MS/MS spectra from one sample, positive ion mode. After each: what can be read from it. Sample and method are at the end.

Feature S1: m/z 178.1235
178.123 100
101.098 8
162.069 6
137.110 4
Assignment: Ion formula probably C11H16NO+. A better scan would help confirm this. Retention time: 11.4 min.

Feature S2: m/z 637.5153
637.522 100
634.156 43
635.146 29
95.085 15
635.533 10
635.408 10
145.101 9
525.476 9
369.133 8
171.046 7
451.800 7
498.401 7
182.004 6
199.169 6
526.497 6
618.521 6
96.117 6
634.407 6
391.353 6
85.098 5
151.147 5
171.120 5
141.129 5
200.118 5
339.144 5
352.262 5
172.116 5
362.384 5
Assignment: Small ions: 145.101 C11H13+, 95.085 C7H11+. Retention time: 11.4 min.

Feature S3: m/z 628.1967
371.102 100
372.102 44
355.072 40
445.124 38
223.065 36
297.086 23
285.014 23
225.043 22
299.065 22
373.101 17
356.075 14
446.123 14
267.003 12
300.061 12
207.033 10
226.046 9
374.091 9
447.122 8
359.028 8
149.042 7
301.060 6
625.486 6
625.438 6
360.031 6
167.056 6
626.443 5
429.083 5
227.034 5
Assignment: Reads as siloxane background ion. Retention time: 11.4 min.

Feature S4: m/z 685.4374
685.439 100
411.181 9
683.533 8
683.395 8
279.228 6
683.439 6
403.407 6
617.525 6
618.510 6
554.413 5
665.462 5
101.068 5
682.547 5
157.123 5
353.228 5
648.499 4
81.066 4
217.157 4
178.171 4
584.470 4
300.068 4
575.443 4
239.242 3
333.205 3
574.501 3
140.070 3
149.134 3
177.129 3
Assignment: The ion is C42H63NaO4P+. Another ion of the same compound would help confirm this. Retention time: 11.4 min.

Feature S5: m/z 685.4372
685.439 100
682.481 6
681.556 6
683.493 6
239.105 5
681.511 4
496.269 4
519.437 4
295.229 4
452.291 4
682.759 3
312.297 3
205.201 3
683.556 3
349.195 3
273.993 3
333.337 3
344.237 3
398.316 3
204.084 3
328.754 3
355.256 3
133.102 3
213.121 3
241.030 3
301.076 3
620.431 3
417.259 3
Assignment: The ion is C42H63NaO4P+. Another ion of the same compound would help confirm this. Retention time: 11.5 min.

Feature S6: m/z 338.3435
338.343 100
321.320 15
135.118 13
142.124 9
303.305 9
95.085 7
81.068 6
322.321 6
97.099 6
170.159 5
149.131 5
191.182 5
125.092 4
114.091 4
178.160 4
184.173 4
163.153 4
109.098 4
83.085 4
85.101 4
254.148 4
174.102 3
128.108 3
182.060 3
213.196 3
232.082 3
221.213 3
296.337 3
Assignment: The ion is C22H44NO+. Retention time: 11.5 min.

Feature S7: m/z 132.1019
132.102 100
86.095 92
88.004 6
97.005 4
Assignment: Ion formula probably C6H14NO2+. A better scan would help confirm this. Retention time: 11.5 min.

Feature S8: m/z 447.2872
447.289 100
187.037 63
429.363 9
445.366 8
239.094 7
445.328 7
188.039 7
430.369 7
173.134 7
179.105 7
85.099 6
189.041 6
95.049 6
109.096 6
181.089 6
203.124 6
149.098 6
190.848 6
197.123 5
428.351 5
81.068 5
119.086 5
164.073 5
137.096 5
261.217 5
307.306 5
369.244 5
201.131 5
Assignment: Small ions: 119.086 C9H11+. Retention time: 11.5 min.

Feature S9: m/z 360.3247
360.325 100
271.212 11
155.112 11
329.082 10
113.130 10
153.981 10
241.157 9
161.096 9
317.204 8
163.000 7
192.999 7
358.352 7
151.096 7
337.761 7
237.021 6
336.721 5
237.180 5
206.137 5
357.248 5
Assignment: Ion formula probably C22H43NNaO+. Another ion of the same compound would help confirm this. Retention time: 11.6 min.

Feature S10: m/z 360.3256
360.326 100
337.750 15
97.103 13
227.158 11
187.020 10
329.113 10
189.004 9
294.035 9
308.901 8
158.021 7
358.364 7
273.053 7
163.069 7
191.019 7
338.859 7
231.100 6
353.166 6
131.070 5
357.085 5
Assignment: The ion is C22H43NNaO+. Another ion of the same compound would help confirm this. Retention time: 11.6 min.

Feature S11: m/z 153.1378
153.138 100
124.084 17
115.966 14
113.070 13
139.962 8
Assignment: Ion formula probably C9H17N2+. A better scan would help confirm this. Retention time: 11.6 min.

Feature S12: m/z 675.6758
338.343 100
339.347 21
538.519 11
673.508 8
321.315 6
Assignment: The ion at 338.343 would be the monomer if this is a proton-bound dimer. Ranked ion formulas (unconfirmed): C44H87N2O2+ 0.22. Retention time: 11.6 min.

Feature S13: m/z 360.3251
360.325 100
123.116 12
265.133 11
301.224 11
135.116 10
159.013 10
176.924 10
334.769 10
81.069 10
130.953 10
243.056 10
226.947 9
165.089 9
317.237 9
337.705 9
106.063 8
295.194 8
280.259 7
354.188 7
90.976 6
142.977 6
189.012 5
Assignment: The ion is C22H43NNaO+. Another ion of the same compound would help confirm this. Retention time: 11.6 min.

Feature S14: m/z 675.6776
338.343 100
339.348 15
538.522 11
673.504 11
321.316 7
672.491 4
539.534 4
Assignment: Ion formula probably C44H87N2O2+. Retention time: 11.6 min.
Annotated peaks: 321.316: C22H41O+; 338.343: C22H44NO+

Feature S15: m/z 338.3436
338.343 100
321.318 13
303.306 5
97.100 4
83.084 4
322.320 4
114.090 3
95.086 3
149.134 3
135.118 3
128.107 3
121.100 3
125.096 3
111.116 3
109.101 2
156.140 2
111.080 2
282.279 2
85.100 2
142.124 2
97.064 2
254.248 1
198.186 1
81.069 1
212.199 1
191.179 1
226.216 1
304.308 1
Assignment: The ion is C22H44NO+. A better scan would help confirm this. Retention time: 11.6 min.

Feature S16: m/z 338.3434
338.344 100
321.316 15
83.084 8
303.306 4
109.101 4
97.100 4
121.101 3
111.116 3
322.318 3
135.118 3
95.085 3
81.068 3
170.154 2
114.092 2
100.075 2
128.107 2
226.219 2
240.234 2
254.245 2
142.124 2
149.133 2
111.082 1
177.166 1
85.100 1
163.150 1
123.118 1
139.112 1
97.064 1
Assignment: Likely formula C22H43NO ([M+H]+, ion C22H44NO+). Likely class: Fatty Acyls. Retention time: 11.6 min.
Annotated peaks: 95.085: C7H11+; 97.064: C6H9O+; 100.075: C5H10NO+; 109.101: C8H13+; 111.082: C7H11O+; 114.092: C6H12NO+; 121.101: C9H13+; 123.118: C9H15+; 128.107: C7H14NO+; 139.112: C9H15O+; 149.133: C11H17+; 170.154: C10H20NO+; 303.306: C22H39+; 321.316: C22H41O+; 338.344: C22H44NO+ precursor

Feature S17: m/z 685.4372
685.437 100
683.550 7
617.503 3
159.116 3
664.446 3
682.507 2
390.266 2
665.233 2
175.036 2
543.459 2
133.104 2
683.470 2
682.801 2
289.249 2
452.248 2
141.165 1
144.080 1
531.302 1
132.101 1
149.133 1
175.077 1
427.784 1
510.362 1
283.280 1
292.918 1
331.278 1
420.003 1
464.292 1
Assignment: Ion formula probably C42H63NaO4P+. Another ion of the same compound would help confirm this. Retention time: 11.7 min.

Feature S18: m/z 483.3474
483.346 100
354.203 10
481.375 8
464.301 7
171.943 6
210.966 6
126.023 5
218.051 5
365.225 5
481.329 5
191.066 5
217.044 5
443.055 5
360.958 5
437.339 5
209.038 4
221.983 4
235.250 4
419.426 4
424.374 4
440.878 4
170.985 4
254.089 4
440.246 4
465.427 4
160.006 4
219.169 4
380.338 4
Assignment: Ion formula probably C31H47O4+. Retention time: 11.7 min.

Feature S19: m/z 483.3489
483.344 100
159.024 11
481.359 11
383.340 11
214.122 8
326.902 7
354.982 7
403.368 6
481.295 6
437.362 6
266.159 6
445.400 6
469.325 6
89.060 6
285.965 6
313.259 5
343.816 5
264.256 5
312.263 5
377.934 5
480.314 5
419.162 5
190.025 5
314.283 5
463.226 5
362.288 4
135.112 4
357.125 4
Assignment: Small ions: 135.112 C5H15N2O2+, 89.060 C4H9O2+. Retention time: 11.7 min.

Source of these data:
Sample origin: Mus musculus
Acquired on: maXis
Sample: material: feces; method: reverse phase C18, ESI positive, maXis Impact HD; genotype: Iga knockout; extract: ethanol-water (9:1); strain: C57Bl/6; treatment: high-fat diet; antibiotics: none; health: obese no IgA; time: 6 months
Dataset: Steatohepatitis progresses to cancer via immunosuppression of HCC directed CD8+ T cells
